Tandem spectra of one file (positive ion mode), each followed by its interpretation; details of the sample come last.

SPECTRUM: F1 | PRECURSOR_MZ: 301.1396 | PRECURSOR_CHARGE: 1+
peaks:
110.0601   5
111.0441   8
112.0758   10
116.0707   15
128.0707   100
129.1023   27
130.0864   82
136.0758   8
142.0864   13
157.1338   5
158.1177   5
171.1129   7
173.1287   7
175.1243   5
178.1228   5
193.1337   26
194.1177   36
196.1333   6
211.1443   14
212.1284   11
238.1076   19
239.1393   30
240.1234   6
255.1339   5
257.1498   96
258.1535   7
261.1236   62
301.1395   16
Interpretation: Likely formula C13H20N2O6 ([M+H]+, ion C13H21N2O6+). Class: Carboxylic acids and derivatives. Confidence 0.89. Elutes at 86 s.
Peak formulas, by exact mass: 110.0601: C6H8NO+ (loss of C7H13NO5); 111.0441: C6H7O2+ (loss of C7H14N2O4); 112.0758: C6H10NO+ (loss of C7H11NO5); 116.0707: C5H10NO2+ (loss of C8H11NO4); 128.0707: C6H10NO2+ (loss of C7H11NO4); 130.0864: C6H12NO2+ (loss of C7H9NO4); 136.0758: C8H10NO+ (loss of C5H11NO5); 142.0864: C7H12NO2+ (loss of C6H9NO4); 157.1338: C8H17N2O+ (loss of C5H4O5); 158.1177: C8H16NO2+ (loss of C5H5NO4); 171.1129: C8H15N2O2+ (loss of C5H6O4); 173.1287: C8H17N2O2+ (loss of C5H4O4); 178.1228: C11H16NO+ (loss of C2H5NO5); 193.1337: C11H17N2O+ (loss of C2H4O5); 194.1177: C11H16NO2+ (loss of C2H5NO4); 196.1333: C11H18NO2+ (loss of C2H3NO4); 211.1443: C11H19N2O2+ (loss of C2H2O4); 212.1284: C11H18NO3+ (loss of C2H3NO3); 238.1076: C12H16NO4+ (loss of CH5NO2); 239.1393: C12H19N2O3+ (loss of CH2O3); 240.1234: C12H18NO4+ (loss of CH3NO2); 255.1339: C12H19N2O4+ (loss of CH2O2); 257.1498: C12H21N2O4+ (loss of CO2); 301.1395: C13H21N2O6+ precursor

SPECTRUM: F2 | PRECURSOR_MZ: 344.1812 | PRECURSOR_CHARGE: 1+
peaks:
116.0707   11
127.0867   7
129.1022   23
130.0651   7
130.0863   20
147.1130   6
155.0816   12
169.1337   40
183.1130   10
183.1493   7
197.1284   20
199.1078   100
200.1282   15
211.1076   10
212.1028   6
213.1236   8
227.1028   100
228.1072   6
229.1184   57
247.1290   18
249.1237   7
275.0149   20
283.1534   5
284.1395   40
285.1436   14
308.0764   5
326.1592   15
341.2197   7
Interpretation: [M+H]+ of C15H25N3O6; a weak lead is Pro-Glu-Val, CC(C)C(NC(=O)C(CCC(=O)O)NC(=O)C1CCCN1)C(=O)O or something close to it. Confidence 0.50. Elutes at 66 s.
Peak formulas, by exact mass: 116.0707: C5H10NO2+; 127.0867: C6H11N2O+; 130.0651: C9H8N+; 130.0863: C6H12NO2+; 147.1130: C6H15N2O2+ (loss of C9H11NO4); 155.0816: C7H11N2O2+ (loss of C8H15NO4); 169.1337: C9H17N2O+ (loss of C6H9NO5); 183.1130: C9H15N2O2+ (loss of C6H11NO4); 183.1493: C10H19N2O+ (loss of C5H7NO5); 197.1284: C10H17N2O2+ (loss of C5H9NO4); 199.1078: C9H15N2O3+ (loss of C6H11NO3); 200.1282: C10H18NO3+ (loss of C5H8N2O3); 211.1076: C10H15N2O3+ (loss of C5H11NO3); 212.1028: C9H14N3O3+ (loss of C6H12O3); 213.1236: C10H17N2O3+ (loss of C5H9NO3); 227.1028: C10H15N2O4+ (loss of C5H11NO2); 229.1184: C10H17N2O4+ (loss of C5H9NO2); 247.1290: C10H19N2O5+ (loss of C5H7NO); 249.1237: C13H17N2O3+ (loss of C2H9NO3)

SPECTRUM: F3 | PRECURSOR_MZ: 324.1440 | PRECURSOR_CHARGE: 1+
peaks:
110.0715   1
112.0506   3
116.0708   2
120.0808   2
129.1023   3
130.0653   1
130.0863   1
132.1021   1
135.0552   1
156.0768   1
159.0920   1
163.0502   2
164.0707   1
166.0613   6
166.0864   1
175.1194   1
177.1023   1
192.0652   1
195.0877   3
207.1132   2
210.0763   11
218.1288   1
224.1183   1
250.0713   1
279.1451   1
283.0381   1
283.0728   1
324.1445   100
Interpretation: Tentative composition C16H22NO6+. This spectrum alone may not be enough to confirm it. Elutes at 61 s.

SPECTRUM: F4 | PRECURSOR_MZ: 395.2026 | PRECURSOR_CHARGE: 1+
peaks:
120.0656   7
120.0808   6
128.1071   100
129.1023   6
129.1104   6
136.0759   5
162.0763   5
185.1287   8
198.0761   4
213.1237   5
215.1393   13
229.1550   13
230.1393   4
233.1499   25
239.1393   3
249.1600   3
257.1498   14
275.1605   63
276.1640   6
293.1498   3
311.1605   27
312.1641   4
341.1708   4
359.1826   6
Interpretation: Tentative composition C16H31N2O9+. Another ion of the same compound would help confirm this. Confidence 0.80. Elutes at 78 s.
Peak formulas, by exact mass: 128.1071: C7H14NO+; 136.0759: C8H10NO+; 162.0763: C6H12NO4+; 185.1287: C9H17N2O2+; 213.1237: C10H17N2O3+ (loss of C6H14O6); 215.1393: C10H19N2O3+ (loss of C6H12O6); 229.1550: C11H21N2O3+ (loss of C5H10O6); 230.1393: C11H20NO4+ (loss of C5H11NO5); 233.1499: C10H21N2O4+ (loss of C6H10O5); 257.1498: C12H21N2O4+ (loss of C4H10O5); 275.1605: C12H23N2O5+ (loss of C4H8O4); 311.1605: C15H23N2O5+ (loss of CH8O4); 359.1826: C16H27N2O7+ (loss of 2 H2O)

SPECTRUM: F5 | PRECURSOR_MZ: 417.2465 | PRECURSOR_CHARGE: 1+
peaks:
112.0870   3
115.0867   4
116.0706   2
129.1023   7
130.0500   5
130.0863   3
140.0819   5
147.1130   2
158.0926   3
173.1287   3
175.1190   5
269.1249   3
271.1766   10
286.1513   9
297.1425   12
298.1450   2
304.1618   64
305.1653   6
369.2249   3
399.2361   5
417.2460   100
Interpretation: Tentative composition C17H33N6O6+. Confidence 0.76. Elutes at 85 s.
Peak formulas, by exact mass: 112.0870: C5H10N3+; 115.0867: C5H11N2O+; 130.0500: C5H8NO3+; 130.0863: C6H12NO2+; 140.0819: C6H10N3O+; 173.1287: C8H17N2O2+; 175.1190: C6H15N4O2+; 269.1249: C11H17N4O4+ (loss of C6H16N2O2); 271.1766: C12H23N4O3+ (loss of C5H10N2O3); 286.1513: C11H20N5O4+ (loss of C6H13NO2); 297.1425: C12H19N5O4+•; 304.1618: C11H22N5O5+ (loss of C6H11NO); 369.2249: C16H29N6O4+ (loss of CH4O2); 399.2361: C17H31N6O5+ (loss of H2O); 417.2460: C17H33N6O6+ precursor

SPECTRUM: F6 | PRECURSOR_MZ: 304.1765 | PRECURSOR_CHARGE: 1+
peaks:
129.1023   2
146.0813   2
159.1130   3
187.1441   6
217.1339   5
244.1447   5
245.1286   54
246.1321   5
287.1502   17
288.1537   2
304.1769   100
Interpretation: [M+H]+ of C15H21N5O2; a weak lead is N=C(N)NCCCC1NC(=O)C(Cc2ccccc2)NC1=O or something close to it. Class: Carboxylic acids and derivatives. Confidence 0.60. Elutes at 65 s.
Peak formulas, by exact mass: 159.1130: C7H15N2O2+ (loss of C8H7N3); 187.1441: C9H19N2O2+ (loss of C6H3N3); 217.1339: C13H17N2O+ (loss of C2H5N3O); 244.1447: C14H18N3O+ (loss of CH4N2O); 245.1286: C14H17N2O2+ (loss of CH5N3); 287.1502: C15H19N4O2+ (loss of NH3); 304.1769: C15H22N5O2+ precursor
Chance of each structure for C15H21N5O2 [M+H]+: N=C(N)NCCCC1NC(=O)C(Cc2ccccc2)NC1=O 0.60; something else 0.40

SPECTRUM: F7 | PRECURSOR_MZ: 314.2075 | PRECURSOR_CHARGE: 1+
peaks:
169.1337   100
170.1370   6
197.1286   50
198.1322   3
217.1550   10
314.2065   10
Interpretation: [M+H]+ of C15H27N3O4; probably Pro-Val-Val, CC(C)C(NC(=O)C(NC(=O)C1CCCN1)C(C)C)C(=O)O or a near isomer. Class: Polypeptides. Confidence 0.79. Elutes at 78 s.
Peak formulas, by exact mass: 169.1337: C9H17N2O+ (loss of C6H11NO3); 197.1286: C10H17N2O2+ (loss of C5H11NO2); 217.1550: C10H21N2O3+ (loss of C5H7NO); 314.2065: C15H28N3O4+ precursor
Chance of each structure for C15H27N3O4 [M+H]+: Pro-Val-Val, CC(C)C(NC(=O)C(NC(=O)C1CCCN1)C(C)C)C(=O)O 0.79; something else 0.21

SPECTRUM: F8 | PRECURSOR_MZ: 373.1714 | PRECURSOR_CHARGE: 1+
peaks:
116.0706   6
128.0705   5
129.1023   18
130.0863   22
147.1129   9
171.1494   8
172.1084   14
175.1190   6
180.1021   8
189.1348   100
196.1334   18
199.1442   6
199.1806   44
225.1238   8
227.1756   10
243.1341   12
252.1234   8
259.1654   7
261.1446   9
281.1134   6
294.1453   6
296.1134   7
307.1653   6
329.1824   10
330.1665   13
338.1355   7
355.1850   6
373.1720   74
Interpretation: Precursor loses HNCO to 330.1665, CO2 to 329.1824. Low-mass fragments fit 172.1084 C7H14N3O2+, 171.1494 C9H19N2O+, 147.1129 C6H15N2O2+, 130.0863 C6H12NO2+, 128.0705 C6H10NO2+, 116.0706 C5H10NO2+. Formula candidates: C15H25N4O7+ 0.17. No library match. Elutes at 71 s.

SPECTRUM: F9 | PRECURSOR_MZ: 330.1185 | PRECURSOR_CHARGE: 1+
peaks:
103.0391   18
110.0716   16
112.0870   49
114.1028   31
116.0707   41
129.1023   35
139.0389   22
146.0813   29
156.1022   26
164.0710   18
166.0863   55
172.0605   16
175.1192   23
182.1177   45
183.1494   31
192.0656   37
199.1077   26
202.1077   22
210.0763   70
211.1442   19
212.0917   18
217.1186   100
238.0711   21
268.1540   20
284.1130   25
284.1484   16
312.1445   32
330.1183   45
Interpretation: Likely formula C14H19NO8 ([M+H]+, ion C14H20NO8+). Confidence 0.74. Elutes at 64 s.
Peak formulas, by exact mass: 103.0391: C4H7O3+; 116.0707: C5H10NO2+; 139.0389: C7H7O3+ (loss of C7H13NO5); 146.0813: C6H12NO3+ (loss of C8H8O5); 156.1022: C8H14NO2+ (loss of C6H6O6); 164.0710: C9H10NO2+ (loss of C5H10O6); 166.0863: C9H12NO2+ (loss of C5H8O6); 172.0605: C7H10NO4+ (loss of C7H10O4); 182.1177: C10H16NO2+ (loss of C4H4O6); 192.0656: C10H10NO3+ (loss of C4H10O5); 202.1077: C9H16NO4+ (loss of C5H4O4); 210.0763: C10H12NO4+ (loss of C4H8O4); 212.0917: C10H14NO4+ (loss of C4H6O4); 238.0711: C11H12NO5+ (loss of C3H8O3); 284.1130: C13H18NO6+ (loss of CH2O2); 330.1183: C14H20NO8+ precursor

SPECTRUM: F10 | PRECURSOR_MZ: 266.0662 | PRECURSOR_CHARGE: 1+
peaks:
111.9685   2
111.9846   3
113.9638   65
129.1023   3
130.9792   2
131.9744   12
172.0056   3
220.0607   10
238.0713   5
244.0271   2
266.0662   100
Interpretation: Ion formula C12H12NO6+; adduct and structure open. This scan alone may not settle the call. Elutes at 84 s.

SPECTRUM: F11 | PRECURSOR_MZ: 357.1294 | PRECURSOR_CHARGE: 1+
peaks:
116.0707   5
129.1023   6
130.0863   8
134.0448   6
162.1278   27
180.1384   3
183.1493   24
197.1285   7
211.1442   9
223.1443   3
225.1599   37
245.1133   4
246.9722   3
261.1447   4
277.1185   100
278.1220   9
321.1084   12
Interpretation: Precursor loses 2 H2O to 321.1084. Formula candidates: C15H21N2O8+ 0.69. The first would be C15H20N2O8 as [M+H]+. Under C15H21N2O8+: fragments: 321.1084 C15H17N2O6+, 277.1185 C14H17N2O4+, 245.1133 C10H17N2O5+, 225.1599 C12H21N2O2+, 211.1442 C11H19N2O2+, 197.1285 C10H17N2O2+, 162.1278 C11H16N+, 134.0448 C4H8NO4+, 130.0863 C6H12NO2+, 116.0707 C5H10NO2+. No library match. Elutes at 89 s.

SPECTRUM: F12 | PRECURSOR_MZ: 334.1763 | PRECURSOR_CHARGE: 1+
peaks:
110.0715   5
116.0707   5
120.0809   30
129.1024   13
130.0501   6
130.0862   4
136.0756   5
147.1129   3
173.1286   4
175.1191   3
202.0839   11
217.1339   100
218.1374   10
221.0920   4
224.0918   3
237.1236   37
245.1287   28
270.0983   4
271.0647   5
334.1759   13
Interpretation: [M+H]+ of C17H23N3O4; a weak lead is Pro-Phe-Ala, CC(NC(=O)C(Cc1ccccc1)NC(=O)C1CCCN1)C(=O)O or something close to it. Class: Polypeptides. Confidence 0.52. Elutes at 85 s.
Peak formulas, by exact mass: 110.0715: C5H8N3+; 116.0707: C5H10NO2+; 130.0501: C5H8NO3+; 130.0862: C6H12NO2+; 136.0756: C8H10NO+ (loss of C9H14N2O3); 217.1339: C13H17N2O+ (loss of C4H7NO3); 237.1236: C12H17N2O3+ (loss of C5H7NO); 245.1287: C14H17N2O2+ (loss of C3H7NO2); 334.1759: C17H24N3O4+ precursor
Chance of each structure for C17H23N3O4 [M+H]+: Pro-Phe-Ala, CC(NC(=O)C(Cc1ccccc1)NC(=O)C1CCCN1)C(=O)O 0.34; something else 0.66

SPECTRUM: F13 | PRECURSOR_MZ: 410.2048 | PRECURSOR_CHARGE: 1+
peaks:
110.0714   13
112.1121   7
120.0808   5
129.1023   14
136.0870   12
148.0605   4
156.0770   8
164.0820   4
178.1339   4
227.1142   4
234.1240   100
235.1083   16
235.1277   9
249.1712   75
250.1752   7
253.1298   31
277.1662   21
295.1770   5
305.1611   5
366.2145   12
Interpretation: Precursor loses CO2 to 366.2145. Low-mass fragments fit 156.0770 C6H10N3O2+, 136.0870 C7H10N3+, 112.1121 C7H14N+, 110.0714 C5H8N3+. Formula: undetermined. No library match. Elutes at 77 s.

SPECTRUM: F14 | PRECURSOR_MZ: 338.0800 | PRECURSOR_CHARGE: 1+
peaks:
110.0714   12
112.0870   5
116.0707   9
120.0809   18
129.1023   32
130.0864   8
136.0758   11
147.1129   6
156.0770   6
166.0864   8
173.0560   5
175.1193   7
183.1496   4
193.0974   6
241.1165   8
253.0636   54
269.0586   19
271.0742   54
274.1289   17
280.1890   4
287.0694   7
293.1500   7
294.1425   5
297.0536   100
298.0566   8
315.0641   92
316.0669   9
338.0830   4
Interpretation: Low-mass fragments fit 173.0560 C6H9N2O4+, 156.0770 C6H10N3O2+, 136.0758 C8H10NO+, 130.0864 C6H12NO2+, 116.0707 C5H10NO2+, 112.0870 C5H10N3+, 110.0714 C5H8N3+. Formula: undetermined. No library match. Elutes at 92 s.

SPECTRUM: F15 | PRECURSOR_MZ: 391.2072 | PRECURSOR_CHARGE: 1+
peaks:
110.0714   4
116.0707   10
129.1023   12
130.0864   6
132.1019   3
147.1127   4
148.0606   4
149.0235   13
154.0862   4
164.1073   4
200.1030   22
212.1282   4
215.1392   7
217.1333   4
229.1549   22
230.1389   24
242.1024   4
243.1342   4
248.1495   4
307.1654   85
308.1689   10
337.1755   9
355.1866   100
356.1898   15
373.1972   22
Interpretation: Tentative composition C17H31N2O8+. Confidence 0.76. Elutes at 55 s.
Peak formulas, by exact mass: 116.0707: C5H10NO2+; 130.0864: C6H12NO2+; 147.1127: C6H15N2O2+; 148.0606: C5H10NO4+; 149.0235: C8H5O3+; 154.0862: C8H12NO2+; 164.1073: C10H14NO+; 215.1392: C10H19N2O3+ (loss of C7H12O5); 229.1549: C11H21N2O3+ (loss of C6H10O5); 230.1389: C11H20NO4+ (loss of C6H11NO4); 248.1495: C11H22NO5+ (loss of C6H9NO3); 307.1654: C16H23N2O4+ (loss of CH8O4); 337.1755: C17H25N2O5+ (loss of 3 H2O); 355.1866: C17H27N2O6+ (loss of 2 H2O); 373.1972: C17H29N2O7+ (loss of H2O)

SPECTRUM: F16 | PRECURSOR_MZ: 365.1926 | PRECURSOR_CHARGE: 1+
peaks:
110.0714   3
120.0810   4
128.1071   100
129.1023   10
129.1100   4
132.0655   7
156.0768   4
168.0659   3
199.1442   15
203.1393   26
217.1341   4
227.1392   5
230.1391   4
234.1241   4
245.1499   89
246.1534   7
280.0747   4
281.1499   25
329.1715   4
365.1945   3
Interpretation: Likely formula C15H28N2O8 ([M+H]+, ion C15H29N2O8+). This scan alone may not settle the call. Confidence 0.81. Elutes at 78 s.
Peak formulas, by exact mass: 128.1071: C7H14NO+; 132.0655: C5H10NO3+; 199.1442: C10H19N2O2+ (loss of C5H10O6); 203.1393: C9H19N2O3+ (loss of C6H10O5); 227.1392: C11H19N2O3+ (loss of C4H10O5); 230.1391: C11H20NO4+ (loss of C4H9NO4); 245.1499: C11H21N2O4+ (loss of C4H8O4); 281.1499: C14H21N2O4+ (loss of CH8O4); 329.1715: C15H25N2O6+ (loss of 2 H2O); 365.1945: C15H29N2O8+ precursor

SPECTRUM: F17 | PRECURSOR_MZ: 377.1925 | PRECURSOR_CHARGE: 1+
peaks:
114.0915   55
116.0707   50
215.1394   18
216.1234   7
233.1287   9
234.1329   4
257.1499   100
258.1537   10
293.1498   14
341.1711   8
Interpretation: Likely formula C16H28N2O8 ([M+H]+, ion C16H29N2O8+). This scan alone may not settle the call. Confidence 0.81. Elutes at 77 s.
Peak formulas, by exact mass: 114.0915: C6H12NO+; 116.0707: C5H10NO2+; 215.1394: C10H19N2O3+ (loss of C6H10O5); 216.1234: C10H18NO4+ (loss of C6H11NO4); 233.1287: C13H17N2O2+ (loss of C3H12O6); 257.1499: C12H21N2O4+ (loss of C4H8O4); 293.1498: C15H21N2O4+ (loss of CH8O4); 341.1711: C16H25N2O6+ (loss of 2 H2O)

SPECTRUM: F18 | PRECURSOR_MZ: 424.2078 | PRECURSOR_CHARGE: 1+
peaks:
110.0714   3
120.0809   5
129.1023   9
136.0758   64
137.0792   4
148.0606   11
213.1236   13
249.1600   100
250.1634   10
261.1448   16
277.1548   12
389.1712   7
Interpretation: [M+H]+ of C20H29N3O7; a weak lead is Leu-Tyr-Glu, CC(C)CC(N)C(=O)NC(Cc1ccc(O)cc1)C(=O)NC(CCC(=O)O)C(=O)O or something close to it. Class: Polypeptides. Confidence 0.52. Elutes at 87 s.
Peak formulas, by exact mass: 136.0758: C8H10NO+; 148.0606: C5H10NO4+; 213.1236: C10H17N2O3+; 249.1600: C14H21N2O2+ (loss of C6H9NO5); 261.1448: C11H21N2O5+ (loss of C9H9NO2); 277.1548: C15H21N2O3+ (loss of C5H9NO4); 389.1712: C20H25N2O6+ (loss of H2O + NH3)
Chance of each structure for C20H29N3O7 [M+H]+: Tyr-Leu-Glu, CC(C)CC(NC(=O)C(N)Cc1ccc(O)cc1)C(=O)NC(CCC(=O)O)C(=O)O 0.10; Leu-Tyr-Glu, CC(C)CC(N)C(=O)NC(Cc1ccc(O)cc1)C(=O)NC(CCC(=O)O)C(=O)O 0.04; something else 0.86

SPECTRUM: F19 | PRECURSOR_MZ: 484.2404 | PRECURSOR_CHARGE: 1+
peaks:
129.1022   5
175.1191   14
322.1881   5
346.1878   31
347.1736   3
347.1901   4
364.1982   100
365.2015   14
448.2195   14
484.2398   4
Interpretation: Tentative composition C21H34N5O8+. This scan alone may not settle the call. Confidence 0.69. Elutes at 58 s.
Peak formulas, by exact mass: 175.1191: C6H15N4O2+; 322.1881: C15H24N5O3+ (loss of C6H10O5); 346.1878: C17H24N5O3+ (loss of C4H10O5); 448.2195: C21H30N5O6+ (loss of 2 H2O); 484.2398: C21H34N5O8+ precursor

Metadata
Organism: Paenibacillus sp. OK003
Acquired on: Q Exactive
Method: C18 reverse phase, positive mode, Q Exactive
Strain: Paenibacillus sp. OK003
Material: culture supernatant
Medium: R2A
Extract: methanol-water (1:1)
Dataset: Populus trees 153 microbial isolates
